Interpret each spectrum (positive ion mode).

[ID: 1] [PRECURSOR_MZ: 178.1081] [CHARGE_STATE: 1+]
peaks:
> 118.0862 100 (C5H12NO2+ loss of C2H4O2)
> 74.0597 15 (C3H8NO+)
> 56.0490 10 (C3H6N+)
> 100.0752 9 (C5H10NO+ loss of C2H6O3)
> 45.0329 5 (C2H5O+)
> 88.0757 3
END
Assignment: [M+H]+ of C7H15NO4, probably 3-[bis(2-hydroxyethyl)amino]propanoic acid, O=C(O)CCN(CCO)CCO. (p = 0.74). Observed at 13.8 min.
Chance of each structure for C7H15NO4 [M+H]+: 0.74 3-[bis(2-hydroxyethyl)amino]propanoic acid, O=C(O)CCN(CCO)CCO; 0.26 not listed

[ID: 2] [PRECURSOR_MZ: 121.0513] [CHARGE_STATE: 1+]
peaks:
> 121.0507 100 (C5H5N4+ (precursor))
> 94.0396 45 (C4H4N3+ loss of HCN)
> 67.0288 11 (C3H3N2+ loss of C2H2N2)
> 52.0179 3 (C3H2N+ loss of C2H3N3)
> 43.0283 1
END
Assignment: [M+H]+ of C5H4N4, probably Purine, c1ncc2nc[nH]c2n1. (p = 0.86). Observed at 13.9 min.
Chance of each structure for C5H4N4 [M+H]+: 0.86 Purine, c1ncc2nc[nH]c2n1; 0.14 not listed

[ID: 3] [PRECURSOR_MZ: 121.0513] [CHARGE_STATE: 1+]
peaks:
> 121.0507 100 (C5H5N4+ (precursor))
> 94.0396 47 (C4H4N3+ loss of HCN)
> 67.0287 11 (C3H3N2+ loss of C2H2N2)
> 52.0178 3 (C3H2N+ loss of C2H3N3)
> 43.0288 2
END
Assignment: [M+H]+ of C5H4N4, probably Purine, c1ncc2nc[nH]c2n1. (p = 0.86). Observed at 14.0 min.
Chance of each structure for C5H4N4 [M+H]+: 0.86 Purine, c1ncc2nc[nH]c2n1; 0.14 not listed

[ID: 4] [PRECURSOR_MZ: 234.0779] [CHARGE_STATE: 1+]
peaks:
> 144.9930 100 (C3H6NaO3S+ loss of C4H11NO)
> 112.0734 21 (C4H11NNaO+)
> 234.0796 15
> 84.0448 11 (C4H6NO+)
> 42.0342 9 (C2H4N+)
> 90.0546 8 (C3H8NO2+)
> 43.0168 8 (C2H3O+)
> 172.0738 7
> 83.0467 7 (C3H8NaO+)
> 74.0587 7
> 111.0678 6
> 188.1263 6
> 84.0815 6 (C5H10N+)
> 85.0309 5
> 108.0433 5 (C6H6NO+)
> 135.0824 5
> 146.0771 5
> 216.0898 4
> 110.0976 4
> 86.0603 4 (C4H8NO+)
> 140.0692 4
> 86.0029 4
END
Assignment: C7H17NNaO4S+; most likely C7H17NO4S as [M+Na]+. No structure assigned. This scan alone may not settle the call. (p = 0.92). Observed at 14.1 min.
Chance of each structure for C7H17NO4S [M+Na]+: 0.48 C[N+](C)(CCO)CCCS(=O)(=O)[O-]; 0.52 not listed

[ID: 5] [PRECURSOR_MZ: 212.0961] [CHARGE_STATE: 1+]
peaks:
> 212.0954 100 (C7H18NO4S+ (precursor))
> 123.0109 40 (C3H7O3S+ loss of C4H11NO)
> 90.0913 39 (C4H12NO+)
> 72.0806 26 (C4H10N+)
> 168.0689 18 (C5H14NO3S+ loss of C2H4O)
> 41.0381 13 (C3H5+)
> 59.0488 11 (C3H7O+)
> 58.0649 10 (C3H8N+)
> 46.0649 5 (C2H8N+)
> 45.0331 5 (C2H5O+)
> 88.0757 4 (C4H10NO+)
> 152.0705 3
> 166.0536 1
> 86.0962 1
> 44.0487 1
> 130.1221 1
END
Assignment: Composition C7H18NO4S+; not identified further. (p = 1.00). Observed at 14.2 min.
Chance of each structure for C7H17NO4S [M+H]+: 0.30 C[N+](C)(CCO)CCCS(=O)(=O)[O-]; 0.70 not listed

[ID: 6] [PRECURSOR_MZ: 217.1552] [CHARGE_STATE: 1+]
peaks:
> 154.1224 100 (C9H16NO+ loss of CH5NO2)
> 72.0804 58 (C4H10N+)
> 200.1281 57 (C10H18NO3+ loss of NH3)
> 100.0754 49 (C5H10NO+)
> 56.0493 38 (C3H6N+)
> 55.0540 17 (C4H7+)
> 118.0861 13 (C5H12NO2+ loss of C5H9NO)
> 82.0649 13 (C5H8N+)
> 98.0600 5 (C5H8NO+)
> 83.0492 4
> 101.0590 4
> 70.0648 4
> 130.0846 2
END
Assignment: [M+H]+ of C10H20N2O3; best candidate, uncertain: 2-(5-aminopentanoylamino)-3-methylbutanoic acid, CC(C)C(NC(=O)CCCCN)C(=O)O. (p = 0.62). Observed at 14.3 min.
Chance of each structure for C10H20N2O3 [M+H]+: 0.62 2-(5-aminopentanoylamino)-3-methylbutanoic acid, CC(C)C(NC(=O)CCCCN)C(=O)O; 0.05 2-(5-aminopentanoylamino)pentanoic acid, CCCC(NC(=O)CCCCN)C(=O)O; 0.33 not listed

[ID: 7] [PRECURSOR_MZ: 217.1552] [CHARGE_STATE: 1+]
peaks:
> 56.0491 100 (C3H6N+)
> 55.0539 71 (C4H7+)
> 72.0806 55 (C4H10N+)
> 100.0756 15 (C5H10NO+)
> 44.0494 8 (C2H6N+)
> 59.0485 5 (C3H7O+)
> 57.0328 5 (C3H5O+)
> 82.0649 5 (C5H8N+)
> 73.0648 4 (C4H9O+)
> 98.0588 3
> 41.0371 3
> 44.0122 2
> 43.0175 2
END
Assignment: [M+H]+ of C10H20N2O3; best candidate, uncertain: 2-(5-aminopentanoylamino)-3-methylbutanoic acid, CC(C)C(NC(=O)CCCCN)C(=O)O. (p = 0.63). Observed at 14.3 min.
Chance of each structure for C10H20N2O3 [M+H]+: 0.63 2-(5-aminopentanoylamino)-3-methylbutanoic acid, CC(C)C(NC(=O)CCCCN)C(=O)O; 0.04 2-(5-aminopentanoylamino)pentanoic acid, CCCC(NC(=O)CCCCN)C(=O)O; 0.33 not listed

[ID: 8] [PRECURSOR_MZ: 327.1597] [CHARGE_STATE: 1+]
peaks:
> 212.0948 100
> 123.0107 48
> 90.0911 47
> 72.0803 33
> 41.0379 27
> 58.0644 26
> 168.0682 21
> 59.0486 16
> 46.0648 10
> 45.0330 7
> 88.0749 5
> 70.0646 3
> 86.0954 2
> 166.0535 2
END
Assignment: Tentative formulas, best first: C12H27N2O6S+ (score 0.77, explains 72%). Top candidate: [M+H]+ of C12H26N2O6S. Under C12H27N2O6S+: fragment formulas: 212.0948 C7H18NO4S+, 168.0682 C5H14NO3S+, 123.0107 C3H7O3S+, 90.0911 C4H12NO+, 88.0749 C4H10NO+, 72.0803 C4H10N+, 59.0486 C3H7O+, 58.0644 C3H8N+, 46.0648 C2H8N+, 45.0330 C2H5O+, 41.0379 C3H5+. Observed at 14.3 min.

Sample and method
Organism or sample type: Mus musculus
MS platform: Agilent 6545 series quadrupole
This injection: material: feces; strain: C57BL/6; time: day 5; mouse group: C
Study: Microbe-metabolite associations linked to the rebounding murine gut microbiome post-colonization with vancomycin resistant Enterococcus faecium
